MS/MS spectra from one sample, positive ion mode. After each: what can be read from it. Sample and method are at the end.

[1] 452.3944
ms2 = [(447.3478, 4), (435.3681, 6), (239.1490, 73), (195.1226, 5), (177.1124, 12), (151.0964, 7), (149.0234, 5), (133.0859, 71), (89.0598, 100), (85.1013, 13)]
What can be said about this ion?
No formula scored well. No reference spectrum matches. Eluted at 677 s.

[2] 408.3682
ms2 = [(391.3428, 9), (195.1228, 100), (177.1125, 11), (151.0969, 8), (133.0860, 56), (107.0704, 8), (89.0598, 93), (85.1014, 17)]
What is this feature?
No formula scored well. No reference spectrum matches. Eluted at 678 s.

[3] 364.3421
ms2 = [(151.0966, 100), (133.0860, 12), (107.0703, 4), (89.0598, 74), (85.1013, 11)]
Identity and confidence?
No formula scored well. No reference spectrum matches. Eluted at 679 s.

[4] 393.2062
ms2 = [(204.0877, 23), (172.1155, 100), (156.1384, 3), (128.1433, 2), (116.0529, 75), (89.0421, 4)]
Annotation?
No formula scored well. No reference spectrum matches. Eluted at 682 s.

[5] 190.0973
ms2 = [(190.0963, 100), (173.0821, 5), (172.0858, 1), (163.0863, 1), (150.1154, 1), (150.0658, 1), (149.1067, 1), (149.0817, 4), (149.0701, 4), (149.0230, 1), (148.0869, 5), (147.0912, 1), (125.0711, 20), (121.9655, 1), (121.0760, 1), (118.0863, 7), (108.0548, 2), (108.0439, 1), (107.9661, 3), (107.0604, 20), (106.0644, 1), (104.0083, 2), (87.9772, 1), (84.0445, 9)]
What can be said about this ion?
No formula scored well. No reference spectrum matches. Eluted at 684 s.

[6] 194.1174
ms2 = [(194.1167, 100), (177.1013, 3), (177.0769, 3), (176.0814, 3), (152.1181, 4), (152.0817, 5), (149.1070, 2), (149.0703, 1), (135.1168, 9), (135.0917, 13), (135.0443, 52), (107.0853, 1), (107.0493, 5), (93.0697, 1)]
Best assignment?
No formula scored well. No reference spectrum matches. Eluted at 685 s.

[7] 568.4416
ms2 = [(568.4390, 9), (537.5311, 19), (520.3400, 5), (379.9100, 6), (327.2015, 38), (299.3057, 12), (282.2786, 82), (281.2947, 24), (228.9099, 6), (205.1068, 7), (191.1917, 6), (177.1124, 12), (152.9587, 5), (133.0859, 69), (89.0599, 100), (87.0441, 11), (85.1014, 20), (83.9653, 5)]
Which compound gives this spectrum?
No formula scored well. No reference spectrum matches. Eluted at 686 s.

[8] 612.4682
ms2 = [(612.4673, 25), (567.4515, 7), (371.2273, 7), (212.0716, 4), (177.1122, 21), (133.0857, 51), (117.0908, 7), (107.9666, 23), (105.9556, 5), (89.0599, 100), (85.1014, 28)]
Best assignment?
No formula scored well. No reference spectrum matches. Eluted at 687 s.

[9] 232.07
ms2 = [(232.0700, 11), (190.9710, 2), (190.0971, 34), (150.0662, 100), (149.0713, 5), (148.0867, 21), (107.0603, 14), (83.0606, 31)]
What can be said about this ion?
No formula scored well. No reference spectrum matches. Eluted at 688 s.

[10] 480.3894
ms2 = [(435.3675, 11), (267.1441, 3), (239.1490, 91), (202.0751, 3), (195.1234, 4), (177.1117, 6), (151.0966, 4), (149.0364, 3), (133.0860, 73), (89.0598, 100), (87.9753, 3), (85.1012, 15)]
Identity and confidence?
No formula scored well. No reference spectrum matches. Eluted at 688 s.

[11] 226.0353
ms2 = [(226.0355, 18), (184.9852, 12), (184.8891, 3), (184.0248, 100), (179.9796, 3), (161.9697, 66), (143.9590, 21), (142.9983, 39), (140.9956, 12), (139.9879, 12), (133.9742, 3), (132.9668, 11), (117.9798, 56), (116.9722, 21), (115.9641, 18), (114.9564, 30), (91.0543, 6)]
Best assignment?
No formula scored well. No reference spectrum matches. Eluted at 688 s.

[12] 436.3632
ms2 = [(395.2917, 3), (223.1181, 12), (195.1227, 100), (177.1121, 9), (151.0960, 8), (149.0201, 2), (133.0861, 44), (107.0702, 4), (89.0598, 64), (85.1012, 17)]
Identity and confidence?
No formula scored well. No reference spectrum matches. Eluted at 688 s.

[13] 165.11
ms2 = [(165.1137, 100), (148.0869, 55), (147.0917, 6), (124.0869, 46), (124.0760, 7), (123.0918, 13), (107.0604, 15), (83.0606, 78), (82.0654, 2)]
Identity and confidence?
Possibly a dimer of the ion at 83.0606. No formula scored well. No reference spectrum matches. Eluted at 689 s.

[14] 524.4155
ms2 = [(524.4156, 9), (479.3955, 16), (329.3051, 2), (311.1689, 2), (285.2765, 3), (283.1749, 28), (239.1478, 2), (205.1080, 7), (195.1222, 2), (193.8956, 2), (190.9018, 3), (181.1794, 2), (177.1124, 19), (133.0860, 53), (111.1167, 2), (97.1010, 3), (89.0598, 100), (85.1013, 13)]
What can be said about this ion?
No formula scored well. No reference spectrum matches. Eluted at 689 s.

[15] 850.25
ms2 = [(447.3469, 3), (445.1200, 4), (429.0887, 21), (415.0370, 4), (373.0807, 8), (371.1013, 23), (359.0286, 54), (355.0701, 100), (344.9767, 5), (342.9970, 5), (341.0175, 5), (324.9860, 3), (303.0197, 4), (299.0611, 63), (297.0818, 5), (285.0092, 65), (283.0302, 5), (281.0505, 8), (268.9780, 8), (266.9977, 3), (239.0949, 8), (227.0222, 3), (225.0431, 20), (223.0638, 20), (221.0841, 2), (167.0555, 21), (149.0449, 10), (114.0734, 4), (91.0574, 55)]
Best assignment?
Likely siloxane background ion. Estimated probability 0.95. Eluted at 690 s.

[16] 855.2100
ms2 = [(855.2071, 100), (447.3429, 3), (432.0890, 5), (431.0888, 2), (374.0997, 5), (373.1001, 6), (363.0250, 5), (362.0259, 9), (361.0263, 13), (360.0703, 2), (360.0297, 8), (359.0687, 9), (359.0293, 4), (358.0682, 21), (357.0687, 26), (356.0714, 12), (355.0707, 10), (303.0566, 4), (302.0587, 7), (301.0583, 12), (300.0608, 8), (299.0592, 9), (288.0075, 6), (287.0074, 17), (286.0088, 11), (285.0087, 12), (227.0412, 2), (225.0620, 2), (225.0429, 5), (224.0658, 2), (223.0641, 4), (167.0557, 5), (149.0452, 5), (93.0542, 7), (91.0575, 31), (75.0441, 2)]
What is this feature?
No formula scored well. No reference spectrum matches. Eluted at 691 s.

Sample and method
Instrument: Q Exactive
This injection: run type: blank
Study: Coral Reef DOM - HRAMP
